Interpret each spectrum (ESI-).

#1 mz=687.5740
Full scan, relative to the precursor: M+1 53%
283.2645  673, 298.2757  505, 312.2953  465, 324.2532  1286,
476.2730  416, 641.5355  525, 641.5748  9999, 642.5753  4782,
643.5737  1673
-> Likely inorganic or metal-containing ion. Eluted at 9.9 min.

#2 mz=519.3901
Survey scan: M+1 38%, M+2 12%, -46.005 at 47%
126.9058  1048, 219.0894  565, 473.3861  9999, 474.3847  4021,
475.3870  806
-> Best ion formula, uncertain: C28H55O8-. This scan alone may not settle the call. Eluted at 10.0 min.
Peak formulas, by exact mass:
473.3861 C27H53O6-

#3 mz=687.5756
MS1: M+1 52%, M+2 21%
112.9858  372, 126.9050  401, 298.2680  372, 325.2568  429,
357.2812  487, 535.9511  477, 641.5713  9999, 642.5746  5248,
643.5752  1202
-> Likely inorganic or metal-containing ion. Eluted at 10.0 min.

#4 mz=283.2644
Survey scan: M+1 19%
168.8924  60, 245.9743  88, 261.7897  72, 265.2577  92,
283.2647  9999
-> The ion is C18H35O2-. Eluted at 9.9 min.

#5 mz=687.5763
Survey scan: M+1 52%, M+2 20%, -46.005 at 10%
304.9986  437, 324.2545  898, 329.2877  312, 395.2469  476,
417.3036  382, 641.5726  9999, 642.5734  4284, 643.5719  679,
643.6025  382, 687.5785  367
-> Likely inorganic or metal-containing ion. Eluted at 10.0 min.

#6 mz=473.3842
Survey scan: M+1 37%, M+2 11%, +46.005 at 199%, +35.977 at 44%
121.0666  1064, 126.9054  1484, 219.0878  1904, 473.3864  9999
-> Best ion formula, uncertain: C27H53O6-. Another ion of the same compound would help confirm this. Eluted at 9.9 min.
Peak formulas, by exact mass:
121.0666 C8H9O-
219.0878 C9H15O6-
473.3864 C27H53O6- precursor

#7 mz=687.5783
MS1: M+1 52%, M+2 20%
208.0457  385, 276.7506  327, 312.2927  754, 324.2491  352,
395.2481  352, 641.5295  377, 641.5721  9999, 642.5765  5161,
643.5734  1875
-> Likely inorganic or metal-containing ion. Eluted at 10.0 min.

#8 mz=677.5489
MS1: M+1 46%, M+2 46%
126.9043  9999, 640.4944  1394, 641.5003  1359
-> Likely inorganic or metal-containing ion. This scan alone may not settle the call. Eluted at 9.9 min.

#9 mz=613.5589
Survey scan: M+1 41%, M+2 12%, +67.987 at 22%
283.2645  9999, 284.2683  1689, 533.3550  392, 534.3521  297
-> Ranked ion formulas (unconfirmed): C41H73O3-, score 0.12. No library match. Eluted at 9.9 min.

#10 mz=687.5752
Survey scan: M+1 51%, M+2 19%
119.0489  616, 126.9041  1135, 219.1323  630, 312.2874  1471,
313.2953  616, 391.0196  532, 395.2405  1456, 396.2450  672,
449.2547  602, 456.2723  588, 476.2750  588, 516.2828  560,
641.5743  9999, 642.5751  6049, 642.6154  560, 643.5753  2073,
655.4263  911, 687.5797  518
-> Likely inorganic or metal-containing ion. Eluted at 9.8 min.

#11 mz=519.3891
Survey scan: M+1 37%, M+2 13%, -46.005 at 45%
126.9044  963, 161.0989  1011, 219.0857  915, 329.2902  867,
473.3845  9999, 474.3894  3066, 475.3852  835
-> The ion is C28H55O8-. This scan alone may not settle the call. Eluted at 9.8 min.
Peak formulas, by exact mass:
473.3845 C27H53O6-

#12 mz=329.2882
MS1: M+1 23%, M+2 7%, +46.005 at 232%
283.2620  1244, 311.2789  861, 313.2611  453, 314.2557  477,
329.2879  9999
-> Best ion formula, uncertain: C20H41OS-. This scan alone may not settle the call. Eluted at 9.8 min.

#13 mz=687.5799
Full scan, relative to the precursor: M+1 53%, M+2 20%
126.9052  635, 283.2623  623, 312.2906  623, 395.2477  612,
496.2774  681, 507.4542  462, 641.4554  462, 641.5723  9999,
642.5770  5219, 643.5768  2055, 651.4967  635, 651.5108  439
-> Likely inorganic or metal-containing ion. Eluted at 9.9 min.

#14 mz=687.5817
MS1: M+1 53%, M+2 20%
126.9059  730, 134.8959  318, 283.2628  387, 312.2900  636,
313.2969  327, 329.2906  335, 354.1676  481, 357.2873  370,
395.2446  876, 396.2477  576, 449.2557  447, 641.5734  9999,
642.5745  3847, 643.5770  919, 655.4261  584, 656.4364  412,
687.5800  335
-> Likely inorganic or metal-containing ion. Eluted at 9.9 min.

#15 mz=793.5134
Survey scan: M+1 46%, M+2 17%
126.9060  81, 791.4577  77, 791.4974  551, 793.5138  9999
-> Best ion formula, uncertain: C41H77O12S-. This scan alone may not settle the call. Eluted at 10.0 min.

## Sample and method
Source: Asparagopsis taxiformis
MS platform: Bruker timsTOF
Preparation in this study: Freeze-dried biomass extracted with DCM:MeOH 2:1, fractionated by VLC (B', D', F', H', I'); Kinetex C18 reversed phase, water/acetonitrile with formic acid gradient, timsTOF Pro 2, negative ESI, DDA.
Extract: crude extract
Sampling year: 2021
Material: gametophyte thalli
Time: Winter
This injection: fractiontype: Crude
Title: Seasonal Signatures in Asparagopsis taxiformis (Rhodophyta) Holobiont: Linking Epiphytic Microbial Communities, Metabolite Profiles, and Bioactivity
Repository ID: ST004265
